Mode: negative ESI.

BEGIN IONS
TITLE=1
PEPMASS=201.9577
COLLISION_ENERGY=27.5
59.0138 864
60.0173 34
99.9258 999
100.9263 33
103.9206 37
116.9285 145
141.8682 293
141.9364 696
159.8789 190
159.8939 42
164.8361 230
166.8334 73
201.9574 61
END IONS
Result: Likely inorganic or metal-containing ion. (p = 0.80).

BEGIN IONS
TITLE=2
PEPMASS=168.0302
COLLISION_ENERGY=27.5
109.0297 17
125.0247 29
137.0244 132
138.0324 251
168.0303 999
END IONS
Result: C7H6NO4-; most likely C7H7NO4 as [M-H]-. No structure assigned.

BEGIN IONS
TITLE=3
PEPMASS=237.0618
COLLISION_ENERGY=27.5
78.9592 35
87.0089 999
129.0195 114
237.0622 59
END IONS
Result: Tentatively O=C(O)C(=O)CC(O)C(O)C(O)C(O)CO (C8H14O8, [M-H]-). (p = 0.52).
Fragment ions: 87.0089 C3H3O3- (loss of C5H10O5) | 129.0195 C5H5O4- (loss of C3H8O4) | 237.0622 C8H13O8- precursor
Ranked candidates for C8H14O8 [M-H]-: O=C(O)C(=O)CC(O)C(O)C(O)C(O)CO: 0.52 | 3-Deoxy-manno-oct-2-ulosonic acid, O=C(O)C1(O)CC(O)C(O)C(C(O)CO)O1: 0.26 | not listed: 0.22

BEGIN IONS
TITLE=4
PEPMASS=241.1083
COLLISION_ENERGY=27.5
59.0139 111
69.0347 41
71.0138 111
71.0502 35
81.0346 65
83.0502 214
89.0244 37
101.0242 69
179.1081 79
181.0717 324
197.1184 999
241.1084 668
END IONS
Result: C12H17O5-; most likely C12H18O5 as [M-H]-. No structure assigned. (p = 0.90).
Fragment ions: 59.0139 C2H3O2- (loss of C10H14O3) | 69.0347 C4H5O- (loss of C8H12O4) | 71.0138 C3H3O2- (loss of C9H14O3) | 81.0346 C5H5O- (loss of C7H12O4) | 83.0502 C5H7O- (loss of C7H10O4) | 101.0242 C4H5O3- (loss of C8H12O2) | 179.1081 C11H15O2- (loss of CH2O3) | 197.1184 C11H17O3- (loss of CO2) | 241.1084 C12H17O5- precursor

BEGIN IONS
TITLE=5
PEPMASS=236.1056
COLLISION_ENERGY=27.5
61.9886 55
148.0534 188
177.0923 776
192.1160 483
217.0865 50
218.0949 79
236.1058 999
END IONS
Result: Losses from the precursor: H2O to 218.0949, CO2 to 192.1160. Ranked ion formulas (unconfirmed): C9H19NO4P- (score 0.22, explains 93%).

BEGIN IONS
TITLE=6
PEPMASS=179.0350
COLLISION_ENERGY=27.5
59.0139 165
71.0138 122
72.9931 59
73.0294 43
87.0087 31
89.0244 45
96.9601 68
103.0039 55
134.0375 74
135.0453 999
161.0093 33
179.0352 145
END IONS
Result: [M-H]- of C9H8O4, probably Caffeic acid, O=C(O)C=Cc1ccc(O)c(O)c1. (p = 0.84).
Fragment ions: 59.0139 C2H3O2- acetate or sugar cross-ring ion | 71.0138 C3H3O2- (loss of C6H4O2) | 72.9931 C2HO3- (loss of C7H6O) | 103.0039 C3H3O4- (loss of C6H4) | 135.0453 C8H7O2- (loss of CO2) | 179.0352 C9H7O4- precursor
Ranked candidates for C9H8O4 [M-H]-: Caffeic acid, O=C(O)C=Cc1ccc(O)c(O)c1: 0.84 | not listed: 0.16

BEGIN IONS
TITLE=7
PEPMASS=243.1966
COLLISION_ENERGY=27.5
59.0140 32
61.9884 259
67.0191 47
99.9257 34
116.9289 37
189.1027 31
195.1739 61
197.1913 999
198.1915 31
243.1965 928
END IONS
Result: Losses from the precursor: CH2O2 to 197.1913. Ranked ion formulas (unconfirmed): C14H27O3- (score 0.77, explains 39%). Assuming C14H27O3-: assigned ions: 197.1913 C13H25O-, 67.0191 C4H3O-.

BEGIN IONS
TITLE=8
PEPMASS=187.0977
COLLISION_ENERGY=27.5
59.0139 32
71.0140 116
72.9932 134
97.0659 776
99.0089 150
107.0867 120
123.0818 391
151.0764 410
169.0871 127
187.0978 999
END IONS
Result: Tentatively the lipid FA 9:1;O2 (C9H16O4, [M-H]-). (p = 0.58).
Fragment ions: 59.0139 C2H3O2- (loss of C7H12O2) | 71.0140 C3H3O2- (loss of C6H12O2) | 72.9932 C2HO3- (loss of C7H14O) | 97.0659 C6H9O- (loss of C3H6O3) | 99.0089 C4H3O3- (loss of C5H12O) | 107.0867 C8H11- (loss of CH4O4) | 123.0818 C8H11O- (loss of CH2O2 + H2O) | 151.0764 C9H11O2- (loss of 2 H2O) | 169.0871 C9H13O3- (loss of H2O) | 187.0978 C9H15O4- precursor

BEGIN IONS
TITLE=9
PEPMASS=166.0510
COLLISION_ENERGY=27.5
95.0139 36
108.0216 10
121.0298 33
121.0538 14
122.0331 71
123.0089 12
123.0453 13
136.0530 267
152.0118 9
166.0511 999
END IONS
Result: C8H8NO3-; most likely C8H9NO3 as [M-H]-. No structure assigned.

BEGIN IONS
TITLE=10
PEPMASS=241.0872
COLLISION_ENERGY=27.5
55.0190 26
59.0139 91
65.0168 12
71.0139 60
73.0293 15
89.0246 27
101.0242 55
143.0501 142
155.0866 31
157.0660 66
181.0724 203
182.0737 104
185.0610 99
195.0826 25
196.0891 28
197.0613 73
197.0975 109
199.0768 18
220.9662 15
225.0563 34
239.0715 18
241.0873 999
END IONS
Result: Composition C15H13O3-; not identified further. (p = 1.00).
Fragment ions: 55.0190 C3H3O- (loss of C12H10O2) | 59.0139 C2H3O2- (loss of C13H10O) | 71.0139 C3H3O2- (loss of C12H10O) | 73.0293 C3H5O2- (loss of C12H8O) | 89.0246 C3H5O3- (loss of C12H8) | 101.0242 C4H5O3- (loss of C11H8) | 143.0501 C10H7O- (loss of C5H6O2) | 155.0866 C12H11- (loss of C3H2O3) | 157.0660 C11H9O- (loss of C4H4O2) | 182.0737 C13H10O-• | 185.0610 C12H9O2- (loss of C3H4O) | 195.0826 C14H11O- (loss of CH2O2) | 196.0891 C14H12O-• | 197.0613 C13H9O2- (loss of C2H4O) | 197.0975 C14H13O- (loss of CO2) | 199.0768 C13H11O2- (loss of C2H2O) | 225.0563 C14H9O3- (loss of CH4) | 241.0873 C15H13O3- precursor

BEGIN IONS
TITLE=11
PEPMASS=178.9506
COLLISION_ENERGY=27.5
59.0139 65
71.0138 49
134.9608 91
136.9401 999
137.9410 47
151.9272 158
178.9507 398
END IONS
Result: Likely inorganic or metal-containing ion. (p = 0.80).

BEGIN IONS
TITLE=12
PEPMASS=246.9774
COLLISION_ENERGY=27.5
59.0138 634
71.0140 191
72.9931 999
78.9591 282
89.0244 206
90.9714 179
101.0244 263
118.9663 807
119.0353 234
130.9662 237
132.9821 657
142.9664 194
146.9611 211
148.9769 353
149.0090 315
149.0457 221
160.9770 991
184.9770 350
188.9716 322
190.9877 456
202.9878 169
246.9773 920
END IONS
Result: Likely inorganic or metal-containing ion. (p = 0.80).

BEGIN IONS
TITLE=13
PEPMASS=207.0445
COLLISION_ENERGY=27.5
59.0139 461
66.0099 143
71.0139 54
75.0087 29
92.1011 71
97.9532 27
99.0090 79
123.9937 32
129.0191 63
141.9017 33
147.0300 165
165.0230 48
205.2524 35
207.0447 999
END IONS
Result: Fragments with one fitting formula: 99.0090 C4H3O3-, 75.0087 C2H3O3-, 71.0139 C3H3O2-, 59.0139 C2H3O2-.

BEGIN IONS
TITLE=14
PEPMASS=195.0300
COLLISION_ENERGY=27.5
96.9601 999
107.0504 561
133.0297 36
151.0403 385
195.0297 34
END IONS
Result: C9H7O5-; most likely C9H8O5 as [M-H]-. No structure assigned. Much of the strong signal is not assigned to this ion.

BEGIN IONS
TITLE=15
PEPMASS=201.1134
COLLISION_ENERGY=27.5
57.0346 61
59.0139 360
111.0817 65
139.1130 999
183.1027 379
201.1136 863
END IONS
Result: [M-H]- of C10H18O4, probably Sebacic acid, O=C(O)CCCCCCCCC(=O)O. (p = 0.81).
Fragment ions: 57.0346 C3H5O- (loss of C7H12O3) | 59.0139 C2H3O2- acetate or sugar cross-ring ion | 111.0817 C7H11O- (loss of C3H6O3) | 139.1130 C9H15O- (loss of CH2O3) | 183.1027 C10H15O3- (loss of H2O) | 201.1136 C10H17O4- precursor
Ranked candidates for C10H18O4 [M-H]-: Sebacic acid, O=C(O)CCCCCCCCC(=O)O: 0.81 | not listed: 0.19

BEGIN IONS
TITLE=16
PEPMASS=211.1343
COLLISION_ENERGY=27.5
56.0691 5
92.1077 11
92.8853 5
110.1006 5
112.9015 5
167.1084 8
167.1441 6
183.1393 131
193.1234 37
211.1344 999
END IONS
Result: Probably FA 12:2;O, C12H20O3, as [M-H]-. (p = 0.75).
Fragment ions: 167.1084 C10H15O2- (loss of C2H4O) | 167.1441 C11H19O- (loss of CO2) | 183.1393 C11H19O2- (loss of CO) | 193.1234 C12H17O2- (loss of H2O) | 211.1344 C12H19O3- precursor

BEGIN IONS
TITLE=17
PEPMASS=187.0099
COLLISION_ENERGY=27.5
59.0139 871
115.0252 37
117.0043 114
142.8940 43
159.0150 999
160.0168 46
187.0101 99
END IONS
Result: Losses from the precursor: CO to 159.0150.

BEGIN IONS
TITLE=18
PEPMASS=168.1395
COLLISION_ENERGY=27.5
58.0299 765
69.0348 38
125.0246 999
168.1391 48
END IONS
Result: Fragments with one fitting formula: 58.0299 C2H4NO-.

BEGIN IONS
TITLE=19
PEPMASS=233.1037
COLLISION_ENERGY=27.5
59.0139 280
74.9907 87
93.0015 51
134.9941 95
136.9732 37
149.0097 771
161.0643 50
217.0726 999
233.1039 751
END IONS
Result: Fragments with one fitting formula: 59.0139 C2H3O2-. Ranked ion formulas (unconfirmed): C11H21OS2- (score 0.22, explains 70%).

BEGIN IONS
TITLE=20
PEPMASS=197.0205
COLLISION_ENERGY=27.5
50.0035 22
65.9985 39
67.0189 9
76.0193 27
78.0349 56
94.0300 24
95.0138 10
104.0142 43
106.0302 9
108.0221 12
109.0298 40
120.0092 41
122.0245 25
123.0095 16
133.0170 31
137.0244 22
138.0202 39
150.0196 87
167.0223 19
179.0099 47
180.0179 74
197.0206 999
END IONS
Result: C7H5N2O5-; most likely C7H6N2O5 as [M-H]-. No structure assigned. (p = 0.95).
Fragment ions: 50.0035 C3N- (loss of C4H5NO5) | 65.9985 C3NO- (loss of C4H5NO4) | 67.0189 C4H3O- (loss of C3H2N2O4) | 78.0349 C5H4N- (loss of C2HNO5) | 94.0300 C5H4NO- (loss of C2HNO4) | 95.0138 C5H3O2- (loss of C2H2N2O3) | 106.0302 C6H4NO- (loss of CHNO4) | 108.0221 C6H4O2-• | 109.0298 C6H5O2- (loss of CN2O3) | 122.0245 C6H4NO2- (loss of CHNO3) | 138.0202 C6H4NO3- (loss of CHNO2) | 180.0179 C7H4N2O4-• | 197.0206 C7H5N2O5- precursor

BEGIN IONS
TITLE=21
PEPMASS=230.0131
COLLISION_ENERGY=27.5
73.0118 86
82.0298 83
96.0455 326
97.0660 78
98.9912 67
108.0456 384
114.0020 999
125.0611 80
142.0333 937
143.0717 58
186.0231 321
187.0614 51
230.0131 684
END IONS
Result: Tentatively O=C(O)C1CSC2(C(=O)O)CCC(=O)N12 (C8H9NO5S, [M-H]-). Class: Carboxylic acids and derivatives. (p = 0.54).
Fragment ions: 73.0118 C3H5S- (loss of C5H3NO5) | 82.0298 C4H4NO- (loss of C4H4O4S) | 96.0455 C5H6NO- (loss of C3H2O4S) | 98.9912 C4H3OS- (loss of C4H5NO4) | 108.0456 C6H6NO- (loss of C2H2O4S) | 114.0020 C4H4NOS- (loss of C4H4O4) | 142.0333 C6H8NOS- (loss of C2O4) | 186.0231 C7H8NO3S- (loss of CO2) | 230.0131 C8H8NO5S- precursor
Ranked candidates for C8H9NO5S [M-H]-: O=C(O)C1CSC2(C(=O)O)CCC(=O)N12: 0.54 | not listed: 0.46

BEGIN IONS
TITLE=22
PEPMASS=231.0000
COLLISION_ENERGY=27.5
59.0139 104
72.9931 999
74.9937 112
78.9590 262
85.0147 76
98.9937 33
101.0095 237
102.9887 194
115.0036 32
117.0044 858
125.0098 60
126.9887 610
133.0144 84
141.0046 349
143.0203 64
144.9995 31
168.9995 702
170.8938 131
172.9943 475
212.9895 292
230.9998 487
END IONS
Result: Losses from the precursor: H2O to 212.9895.

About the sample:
Species named by the depositors: Cercis glabra
Instrument: Q Exactive
Study: Reference metabolome of Cercis glabra, several tissues, redundant spectra removed
